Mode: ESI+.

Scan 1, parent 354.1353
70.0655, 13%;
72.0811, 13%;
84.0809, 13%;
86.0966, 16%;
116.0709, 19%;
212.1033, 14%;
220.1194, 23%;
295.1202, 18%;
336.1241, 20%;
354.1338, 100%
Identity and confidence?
Precursor loses H2O to 336.1241. Small ions: 116.0709 C5H10NO2+, 86.0966 C5H12N+, 84.0809 C5H10N+, 72.0811 C4H10N+, 70.0655 C4H8N+. No formula scored well. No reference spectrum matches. Elutes at 133 s.

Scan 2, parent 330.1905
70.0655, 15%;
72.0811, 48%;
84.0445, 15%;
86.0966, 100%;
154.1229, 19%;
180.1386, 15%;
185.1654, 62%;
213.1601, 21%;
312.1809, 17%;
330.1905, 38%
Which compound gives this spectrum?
A weak lead: CAR 9:2;O2, C16H27NO6, [M+H]+. This scan alone may not settle the call. Elutes at 133 s.
Peak formulas, by exact mass: 330.1905 precursor; 312.1809 C16H26NO5+; 180.1386 C11H18NO+; 154.1229 C9H16NO+; 86.0966 C5H12N+; 84.0445 C4H6NO+; 72.0811 C4H10N+; 70.0655 C4H8N+

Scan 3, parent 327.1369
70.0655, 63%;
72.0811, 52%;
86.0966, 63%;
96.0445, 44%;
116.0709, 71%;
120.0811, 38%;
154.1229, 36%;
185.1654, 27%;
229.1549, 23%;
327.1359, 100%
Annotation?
Formula candidates: C15H23N2O4S+ 0.73. The first would be C15H22N2O4S as [M+H]+. Assuming C15H23N2O4S+: assigned ions: 229.1549 C11H21N2O3+, 154.1229 C9H16NO+, 120.0811 C8H10N+, 116.0709 C5H10NO2+, 96.0445 C5H6NO+, 86.0966 C5H12N+, 72.0811 C4H10N+, 70.0655 C4H8N+. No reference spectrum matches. Elutes at 130 s.

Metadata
Organism: Homo sapiens
Mass spectrometer: Q Exactive
Preparation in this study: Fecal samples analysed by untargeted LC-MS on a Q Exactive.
Material: feces
Clinical group: inflammatory bowel disease
Dataset: IBD Stool Samples Metabolomics
Accession: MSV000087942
